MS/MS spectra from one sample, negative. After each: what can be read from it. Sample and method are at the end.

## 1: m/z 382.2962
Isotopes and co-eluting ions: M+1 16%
382.296: 57 <C22H40NO4- (precursor)>, 338.270: 100 <C20H36NO3- (loss of C2H4O)>, 320.259: 24 <C20H34NO2- (loss of C2H6O2)>, 301.215: 5, 294.280: 4 <C19H36NO- (loss of C3H4O3)>, 292.264: 21 <C19H34NO- (loss of C3H6O3)>, 99.924: 4
Tentatively the lipid FA 18:1 amide of threonine (C22H41NO4, [M-H]-). Retention time: 2.5 min. CE 25.

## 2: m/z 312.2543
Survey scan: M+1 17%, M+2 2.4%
312.254: 100 <C18H34NO3- (precursor)>, 301.234: 1, 268.265: 4 <C17H34NO- (loss of CO2)>, 226.750: 1, 78.062: 1
[M-H]- of C18H35NO3; a weak lead is N-palmitoylglycine, CCCCCCCCCCCCCCCC(=O)NCC(=O)O or something close to it. Class: Carboxylic acids and derivatives. Retention time: 2.5 min. CE 25.
Chance of each structure for C18H35NO3 [M-H]-: N-palmitoylglycine, CCCCCCCCCCCCCCCC(=O)NCC(=O)O: 48%; other: 52%

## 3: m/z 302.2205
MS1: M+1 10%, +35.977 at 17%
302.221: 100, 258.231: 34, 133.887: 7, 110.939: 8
Best ion formula, uncertain: C20H29O2-. What was isolated is the M+1 isotope of that ion. Retention time: 2.5 min. CE 25.

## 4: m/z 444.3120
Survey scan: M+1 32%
444.312: 100 <C27H42NO4- (precursor)>, 400.322: 7 <C26H42NO2- (loss of CO2)>, 292.265: 2 <C19H34NO->, 280.264: 1 <C18H34NO->, 180.066: 36 <C9H10NO3->, 163.039: 3, 107.049: 2, 99.924: 1
Tentatively the lipid FA 18:1 amide of tyrosine (C27H43NO4, [M-H]-). Retention time: 2.5 min. CE 25.

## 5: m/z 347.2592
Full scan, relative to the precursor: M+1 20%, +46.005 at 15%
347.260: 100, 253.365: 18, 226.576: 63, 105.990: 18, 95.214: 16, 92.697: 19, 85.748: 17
Best ion formula, uncertain: C22H35O3-. A better scan would help confirm this. Much of the strong signal is not assigned to this ion. Retention time: 2.6 min. CE 25.

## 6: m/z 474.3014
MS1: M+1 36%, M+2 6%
474.301: 100 <C31H40NO3- (precursor)>, 338.270: 3, 226.771: 3, 164.071: 76 <C9H10NO2->, 147.044: 10 <C9H7O2->
Probably FA 22:6 amide of phenylalanine, C31H41NO3, as [M-H]-. Retention time: 2.6 min. CE 25.

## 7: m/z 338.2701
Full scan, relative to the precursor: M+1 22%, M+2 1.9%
338.270: 100 <C20H36NO3- (precursor)>, 301.227: 1, 294.281: 3 <C19H36NO- (loss of CO2)>, 110.938: 1
Ion C20H36NO3-, likely [M-H]- of C20H37NO3; structure open. Retention time: 2.6 min. CE 25.

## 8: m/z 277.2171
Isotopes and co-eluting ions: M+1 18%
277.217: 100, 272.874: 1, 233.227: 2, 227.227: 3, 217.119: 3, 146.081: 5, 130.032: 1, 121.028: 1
Best ion formula, uncertain: C18H29O2-. A better scan would help confirm this. Retention time: 2.6 min. CE 25.

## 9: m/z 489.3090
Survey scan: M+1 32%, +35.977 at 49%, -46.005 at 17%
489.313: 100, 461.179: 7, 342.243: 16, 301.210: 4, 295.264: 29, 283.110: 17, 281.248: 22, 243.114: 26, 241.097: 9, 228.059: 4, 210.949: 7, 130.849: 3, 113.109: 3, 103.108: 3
Ranked ion formulas (unconfirmed): C26H41N4O5-, score 0.09. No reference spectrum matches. Retention time: 2.6 min. CE 25.

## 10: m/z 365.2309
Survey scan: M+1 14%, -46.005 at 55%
365.230: 19 <C19H34NaO5- (precursor)>, 297.244: 100 <C18H33O3- (loss of CHNaO2)>, 265.833: 5, 212.179: 6, 123.164: 5, 110.942: 6
Best ion formula, uncertain: C19H34NaO5-. Another ion of the same compound would help confirm this. Retention time: 2.6 min. CE 25.

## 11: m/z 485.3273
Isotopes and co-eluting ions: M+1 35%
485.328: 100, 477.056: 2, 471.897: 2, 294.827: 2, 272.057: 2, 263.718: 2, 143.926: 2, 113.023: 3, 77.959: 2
Best ion formula, uncertain: C30H45O5-. A better scan would help confirm this. Retention time: 2.7 min. CE 25.

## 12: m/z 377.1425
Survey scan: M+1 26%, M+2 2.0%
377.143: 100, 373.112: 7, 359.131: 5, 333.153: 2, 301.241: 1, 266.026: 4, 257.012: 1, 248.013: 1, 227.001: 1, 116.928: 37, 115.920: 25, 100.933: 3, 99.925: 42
Likely iron adduct ion: FeC16H32NO3Cl-. Retention time: 2.7 min. CE 25.

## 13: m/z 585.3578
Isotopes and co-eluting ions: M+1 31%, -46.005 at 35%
440.316: 3, 373.912: 4, 301.234: 12, 279.233: 14 <C18H31O2->, 278.250: 4, 277.122: 100, 259.112: 6, 217.118: 6 <C9H17N2O4->, 146.081: 10, 130.032: 6 <C5H8NOS->, 113.023: 4
Best ion formula, uncertain: C30H53N2O7S-. Retention time: 2.7 min. CE 25.

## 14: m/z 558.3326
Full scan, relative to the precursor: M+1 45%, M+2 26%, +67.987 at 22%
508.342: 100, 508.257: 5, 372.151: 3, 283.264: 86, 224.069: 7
The ion is C26H54ClNO7P-. Retention time: 2.7 min. CE 25.

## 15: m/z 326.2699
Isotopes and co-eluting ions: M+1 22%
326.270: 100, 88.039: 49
Best ion formula, uncertain: C19H36NO3-. Retention time: 2.7 min. CE 25.

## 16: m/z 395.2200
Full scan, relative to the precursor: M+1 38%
395.219: 44 <C23H32NaO4- (precursor)>, 327.274: 26, 327.233: 100 <C22H31O2- (loss of CHNaO2)>, 283.243: 60 <C21H31->, 229.196: 12 <C17H25->, 88.039: 4
Tentatively the lipid FA 22:6 (C22H32O2, [M-H+HCOONa]-). Another ion of the same compound would help confirm this. Retention time: 2.7 min. CE 25.

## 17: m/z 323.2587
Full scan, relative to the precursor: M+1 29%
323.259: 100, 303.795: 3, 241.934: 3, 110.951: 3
Best ion formula, uncertain: C20H35O3-. A better scan would help confirm this. Retention time: 2.8 min. CE 25.

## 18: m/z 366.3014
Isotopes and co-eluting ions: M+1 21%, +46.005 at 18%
366.301: 100 <C22H40NO3- (precursor)>, 322.310: 3, 228.019: 2, 130.086: 42 <C6H12NO2->
Ion C22H40NO3-, likely [M-H]- of C22H41NO3; structure open. Class: Carboxylic acids and derivatives. A better scan would help confirm this. Retention time: 2.8 min. CE 25.

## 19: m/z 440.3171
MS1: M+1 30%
440.317: 96 <C28H42NO3- (precursor)>, 130.086: 100 <C6H12NO2->, 128.107: 3
Tentatively the lipid FA 22:6 amide of leucine (C28H43NO3, [M-H]-). A better scan would help confirm this. Retention time: 2.8 min. CE 25.

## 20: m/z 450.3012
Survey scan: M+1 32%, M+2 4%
450.301: 100 <C29H40NO3- (precursor)>, 259.243: 2, 164.071: 53 <C9H10NO2->, 147.044: 7 <C9H7O2->
Tentatively the lipid FA 20:4 amide of phenylalanine (C29H41NO3, [M-H]-). Retention time: 2.8 min. CE 25.

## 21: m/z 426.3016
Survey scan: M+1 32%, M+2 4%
426.301: 100 <C27H40NO3- (precursor)>, 382.312: 3 <C26H40NO- (loss of CO2)>, 301.216: 2, 290.249: 3 <C19H32NO->, 278.248: 3 <C18H32NO->, 164.071: 44 <C9H10NO2->, 147.044: 7 <C9H7O2->, 91.054: 2
Tentatively the lipid FA 18:2 amide of phenylalanine (C27H41NO3, [M-H]-). Retention time: 2.8 min. CE 25.

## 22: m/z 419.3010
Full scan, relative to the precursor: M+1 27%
308.841: 4, 301.226: 11, 283.264: 100 <C18H35O2->, 152.994: 13, 144.163: 5, 123.918: 4, 94.953: 4
Best ion formula, uncertain: C22H43O7-. Retention time: 2.8 min. CE 25.

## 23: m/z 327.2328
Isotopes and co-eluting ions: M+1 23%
327.233: 100 <C22H31O2- (precursor)>, 301.235: 3, 297.224: 2, 283.243: 61 <C21H31- (loss of CO2)>, 283.207: 3 <C20H27O- (loss of C2H4O)>, 229.196: 12 <C17H25- (loss of C5H6O2)>, 227.750: 3, 191.180: 2, 177.164: 2, 121.101: 2, 88.039: 2
Tentatively the lipid FA 22:6 (C22H32O2, [M-H]-). A better scan would help confirm this. Retention time: 2.8 min. CE 25.

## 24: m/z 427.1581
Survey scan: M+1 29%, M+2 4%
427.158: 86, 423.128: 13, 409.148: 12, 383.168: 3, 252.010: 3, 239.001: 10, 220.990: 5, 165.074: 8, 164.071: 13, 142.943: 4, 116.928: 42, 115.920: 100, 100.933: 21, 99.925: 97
Likely iron adduct ion: FeC15H35N2O6S-. Retention time: 2.8 min. CE 25.

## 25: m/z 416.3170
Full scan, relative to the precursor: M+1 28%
416.317: 100 <C26H42NO3- (precursor)>, 130.086: 68 <C6H12NO2->, 128.107: 3 <C7H14NO->
Tentatively the lipid FA 20:4 amide of norleucine (C26H43NO3, [M-H]-). Retention time: 2.8 min. CE 25.

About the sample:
Source: Mus musculus
MS platform: Thermo Q Exactive Plus Orbitrap
Preparation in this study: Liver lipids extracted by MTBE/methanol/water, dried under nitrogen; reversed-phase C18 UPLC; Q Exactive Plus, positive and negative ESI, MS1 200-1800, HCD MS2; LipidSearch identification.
Material: liver
Genotype: wild type
Method: negative mode, reversed phase C18
Treatment: 24 h fasting then N-acetylcysteine
Time: 3 h NAC
Dataset: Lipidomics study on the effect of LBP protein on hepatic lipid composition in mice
